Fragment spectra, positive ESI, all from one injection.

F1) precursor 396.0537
56.9654:5 98.9756:5[H3O4S+] 184.0192:6[C6H11KNOS+] 200.0138:18[C6H11KNO2S+ (C6H12O5S lost)] 202.0206:4 234.0017:100 396.0544:37[C12H23KNO7S2+ (precursor)]
-> Likely formula C12H23NO7S2 ([M+K]+, ion C12H23KNO7S2+). Likely class: Organooxygen compounds. Another ion of the same compound would help confirm this. Confidence 0.87. Retention time: 4.1 min.

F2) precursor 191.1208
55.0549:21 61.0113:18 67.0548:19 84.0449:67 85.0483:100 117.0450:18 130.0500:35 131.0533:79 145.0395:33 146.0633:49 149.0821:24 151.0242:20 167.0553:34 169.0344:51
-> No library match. No formula scored well. Precursor loses C2H7N to 146.0633. Fragments with one fitting formula: 55.0549 C4H7+. Retention time: 4.1 min.

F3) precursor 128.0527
55.0549:69[C4H7+ (C2H3NS lost)] 61.0112:85[C2H5S+ (C4H5N lost)] 70.0657:37[C4H8N+ (C2H2S lost)] 80.0500:18[C5H6N+ (CH4S lost)] 82.0656:100[C5H8N+ (CH2S lost)] 86.0063:23[C3H4NS+ (C3H6 lost)] 86.9931:27 87.0268:99[C4H7S+ (C2H3N lost)] 100.0246:32 100.0761:44 101.0423:30[C5H9S+ (HCN lost)] 105.0035:48 110.0602:31 128.0529:74[C6H10NS+ (precursor)]
-> Tentative composition C6H10NS+. Confidence 0.56. Retention time: 4.1 min.

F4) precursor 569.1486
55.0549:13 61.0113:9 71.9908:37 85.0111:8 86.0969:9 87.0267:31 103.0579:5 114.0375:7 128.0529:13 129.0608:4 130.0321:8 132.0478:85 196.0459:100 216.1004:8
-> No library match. No formula scored well. Fragments with one fitting formula: 86.0969 C5H12N+, 55.0549 C4H7+. Retention time: 4.1 min.

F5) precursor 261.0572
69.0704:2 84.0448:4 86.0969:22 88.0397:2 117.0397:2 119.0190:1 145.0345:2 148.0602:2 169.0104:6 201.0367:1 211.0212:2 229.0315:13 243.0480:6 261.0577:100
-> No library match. No formula scored well. Precursor loses H2O to 243.0480, CH4O to 229.0315. Retention time: 4.1 min.

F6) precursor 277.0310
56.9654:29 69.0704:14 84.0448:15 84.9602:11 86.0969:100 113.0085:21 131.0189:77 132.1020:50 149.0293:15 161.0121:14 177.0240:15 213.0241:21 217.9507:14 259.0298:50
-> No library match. No formula scored well. Fragments with one fitting formula: 69.0704 C5H9+. Retention time: 4.1 min.

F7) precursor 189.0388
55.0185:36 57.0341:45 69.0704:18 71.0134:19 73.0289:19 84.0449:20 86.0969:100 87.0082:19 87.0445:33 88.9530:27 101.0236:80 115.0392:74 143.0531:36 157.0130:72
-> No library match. No formula scored well. Precursor loses CH4O to 157.0130, C2H2O3 to 115.0392. Fragments with one fitting formula: 115.0392 C5H7O3+, 101.0236 C4H5O3+, 87.0445 C4H7O2+, 87.0082 C3H3O3+, 84.0449 C4H6NO+, 73.0289 C3H5O2+, 71.0134 C3H3O2+, 57.0341 C3H5O+, 55.0185 C3H3O+. Retention time: 4.1 min.

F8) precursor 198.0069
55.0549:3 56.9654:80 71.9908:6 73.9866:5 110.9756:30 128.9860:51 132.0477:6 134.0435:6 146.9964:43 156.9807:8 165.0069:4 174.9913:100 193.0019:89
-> Probably not a sample metabolite as such: calcium adduct ion, CaC6H8NO4+. Confidence 0.94. Retention time: 4.1 min.

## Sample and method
Organism: Arabidopsis thaliana
Instrument: Q Exactive
Preparation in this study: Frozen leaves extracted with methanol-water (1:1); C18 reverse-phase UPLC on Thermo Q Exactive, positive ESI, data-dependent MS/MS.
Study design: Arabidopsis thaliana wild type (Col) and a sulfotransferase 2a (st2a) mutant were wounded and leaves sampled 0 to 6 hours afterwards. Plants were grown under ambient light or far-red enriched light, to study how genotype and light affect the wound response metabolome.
Material: leaves
Method: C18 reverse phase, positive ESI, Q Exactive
Setting: ambient light
Extract: methanol-water (1:1)
Time: 0 h after wounding
Treatment: wounding
Genotype: sulfotransferase 2a mutant
Dataset: Athaliana WT mutant 0-6h positive mode
